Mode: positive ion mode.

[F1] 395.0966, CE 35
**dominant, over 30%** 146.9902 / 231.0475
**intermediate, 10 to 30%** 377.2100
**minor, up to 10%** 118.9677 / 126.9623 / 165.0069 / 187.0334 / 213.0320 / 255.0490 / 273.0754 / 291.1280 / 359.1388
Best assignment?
Composition C18H19O10+; not identified further. This scan alone may not settle the call. Much of the strong signal is not assigned to this ion. It comes off at 59.9 min.

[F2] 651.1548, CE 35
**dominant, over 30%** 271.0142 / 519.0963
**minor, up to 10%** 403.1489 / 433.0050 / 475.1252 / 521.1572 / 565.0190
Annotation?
Composition C29H31O17+; not identified further. This scan alone may not settle the call. It comes off at 59.9 min.

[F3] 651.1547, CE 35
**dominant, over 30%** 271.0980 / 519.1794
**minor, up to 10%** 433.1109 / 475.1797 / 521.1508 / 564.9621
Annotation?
Composition C29H31O17+; not identified further. This scan alone may not settle the call. It comes off at 59.9 min.

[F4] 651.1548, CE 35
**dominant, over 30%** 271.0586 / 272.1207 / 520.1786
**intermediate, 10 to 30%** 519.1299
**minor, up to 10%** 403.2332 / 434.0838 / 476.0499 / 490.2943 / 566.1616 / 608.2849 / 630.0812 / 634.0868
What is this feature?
Composition C29H31O17+; not identified further. This scan alone may not settle the call. It comes off at 60.0 min.

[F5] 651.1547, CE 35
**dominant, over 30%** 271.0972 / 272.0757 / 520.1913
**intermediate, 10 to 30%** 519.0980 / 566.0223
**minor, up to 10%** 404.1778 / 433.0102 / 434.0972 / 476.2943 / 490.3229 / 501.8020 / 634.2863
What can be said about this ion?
Composition C29H31O17+; not identified further. This scan alone may not settle the call. It comes off at 60.1 min.

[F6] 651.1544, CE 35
**dominant, over 30%** 271.0933 / 272.0840 [C19H12O2+•] / 520.0870 [C23H20O14+•]
**intermediate, 10 to 30%** 519.1537
**minor, up to 10%** 404.1434 / 434.0383 / 475.1605 / 476.1645 / 490.3864 / 566.1316 / 634.2401
Best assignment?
Composition C29H31O17+; not identified further. This scan alone may not settle the call. It comes off at 60.1 min.

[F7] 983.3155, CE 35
**dominant, over 30%** 519.1204
**intermediate, 10 to 30%** 433.1352 [C18H25O12+] / 735.2870
**minor, up to 10%** 283.0721 / 313.2419 / 349.1277 [C18H21O7+] / 367.1816 / 385.0901 / 403.0692 [C10H20NaO15+] / 531.2560 / 571.2919 / 615.2534 / 633.1610 / 716.8459 / 717.4460 / 734.6021 / 819.4041 / 821.1267 / 946.9828 / 965.3323
Best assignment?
Best ion formula, uncertain: C46H56NaO22+. It comes off at 60.2 min.

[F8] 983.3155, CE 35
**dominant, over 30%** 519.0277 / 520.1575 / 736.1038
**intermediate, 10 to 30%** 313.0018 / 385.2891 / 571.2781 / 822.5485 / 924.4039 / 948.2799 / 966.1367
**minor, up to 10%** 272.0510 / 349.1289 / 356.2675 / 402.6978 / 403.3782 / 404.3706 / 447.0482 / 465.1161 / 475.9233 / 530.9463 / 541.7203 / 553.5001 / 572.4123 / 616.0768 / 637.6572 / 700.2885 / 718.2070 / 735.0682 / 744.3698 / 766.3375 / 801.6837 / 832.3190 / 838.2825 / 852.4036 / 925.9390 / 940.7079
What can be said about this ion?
Best ion formula, uncertain: C46H56NaO22+. It comes off at 60.3 min.

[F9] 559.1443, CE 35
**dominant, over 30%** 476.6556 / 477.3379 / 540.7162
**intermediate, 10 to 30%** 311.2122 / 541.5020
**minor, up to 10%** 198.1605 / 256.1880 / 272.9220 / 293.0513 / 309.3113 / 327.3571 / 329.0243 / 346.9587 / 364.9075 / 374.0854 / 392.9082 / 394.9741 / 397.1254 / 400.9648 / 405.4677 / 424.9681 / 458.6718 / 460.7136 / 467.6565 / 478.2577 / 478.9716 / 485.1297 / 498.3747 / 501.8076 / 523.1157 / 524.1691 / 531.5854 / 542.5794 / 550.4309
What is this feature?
Best ion formula, uncertain: C27H27O13+. Much of the strong signal is not assigned to this ion. It comes off at 60.3 min.

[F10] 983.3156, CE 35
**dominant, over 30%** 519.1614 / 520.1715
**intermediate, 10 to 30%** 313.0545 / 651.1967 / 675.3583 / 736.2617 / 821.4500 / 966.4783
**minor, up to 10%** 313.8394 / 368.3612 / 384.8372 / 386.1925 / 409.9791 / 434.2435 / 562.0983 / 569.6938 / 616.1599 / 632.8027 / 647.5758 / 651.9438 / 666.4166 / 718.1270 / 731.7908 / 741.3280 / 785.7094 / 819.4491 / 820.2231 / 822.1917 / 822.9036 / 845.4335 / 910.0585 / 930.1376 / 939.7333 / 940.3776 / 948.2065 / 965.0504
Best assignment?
Best ion formula, uncertain: C46H56NaO22+. It comes off at 60.3 min.

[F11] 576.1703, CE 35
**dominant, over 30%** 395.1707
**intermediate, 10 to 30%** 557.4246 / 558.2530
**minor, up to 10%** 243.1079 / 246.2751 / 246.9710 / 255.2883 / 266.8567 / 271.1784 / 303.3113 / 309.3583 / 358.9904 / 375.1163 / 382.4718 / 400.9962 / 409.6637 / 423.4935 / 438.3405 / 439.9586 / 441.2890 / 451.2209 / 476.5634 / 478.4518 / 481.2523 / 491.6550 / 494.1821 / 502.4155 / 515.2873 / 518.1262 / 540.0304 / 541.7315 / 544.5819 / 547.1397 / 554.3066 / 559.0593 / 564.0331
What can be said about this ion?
Formula candidates: C27H30NO13+ 0.08. It comes off at 60.3 min.

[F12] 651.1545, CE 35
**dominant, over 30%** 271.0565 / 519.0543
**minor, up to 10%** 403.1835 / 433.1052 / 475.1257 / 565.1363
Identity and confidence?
Composition C29H31O17+; not identified further. This scan alone may not settle the call. It comes off at 60.4 min.

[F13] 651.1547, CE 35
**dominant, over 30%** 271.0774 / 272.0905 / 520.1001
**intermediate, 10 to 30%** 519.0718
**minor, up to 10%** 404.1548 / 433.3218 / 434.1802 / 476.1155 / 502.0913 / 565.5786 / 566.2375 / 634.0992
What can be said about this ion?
Composition C29H31O17+; not identified further. This scan alone may not settle the call. It comes off at 60.6 min.

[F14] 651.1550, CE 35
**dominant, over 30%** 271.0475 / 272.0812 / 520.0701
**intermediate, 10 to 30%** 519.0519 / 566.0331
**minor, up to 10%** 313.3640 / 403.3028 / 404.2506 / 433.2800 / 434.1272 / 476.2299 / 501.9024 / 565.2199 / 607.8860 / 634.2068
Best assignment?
Composition C29H31O17+; not identified further. This scan alone may not settle the call. It comes off at 60.7 min.

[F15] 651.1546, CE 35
**dominant, over 30%** 271.1033 [C9H19O9+] / 272.0779 / 520.0993 [C27H20O11+•]
**intermediate, 10 to 30%** 519.1392
**minor, up to 10%** 404.1161 / 433.4059 / 434.1606 / 476.1739 / 565.9440 / 634.2082
Identity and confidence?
Composition C29H31O17+; not identified further. This scan alone may not settle the call. It comes off at 60.7 min.

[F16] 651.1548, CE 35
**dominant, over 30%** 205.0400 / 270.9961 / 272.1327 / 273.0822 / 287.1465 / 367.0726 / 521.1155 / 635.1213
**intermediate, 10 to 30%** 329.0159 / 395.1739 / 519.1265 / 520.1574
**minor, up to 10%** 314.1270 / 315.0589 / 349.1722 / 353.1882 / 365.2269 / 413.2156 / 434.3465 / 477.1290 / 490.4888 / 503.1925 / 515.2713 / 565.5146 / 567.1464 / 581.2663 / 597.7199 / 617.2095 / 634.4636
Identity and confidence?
Composition C29H31O17+; not identified further. This scan alone may not settle the call. It comes off at 61.0 min.

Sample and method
Listed for the study as a whole: Petroselinum crispum, blank sample
Mass spectrometer: LTQ-FT (Thermo Fisher Scientific)
This injection: treatment: greenhouse grown, 34S labeled; organism: Petroselinum crispum; tissue: shoot; cultivar: Paramount
Dataset: LC-MS analysis of parsley
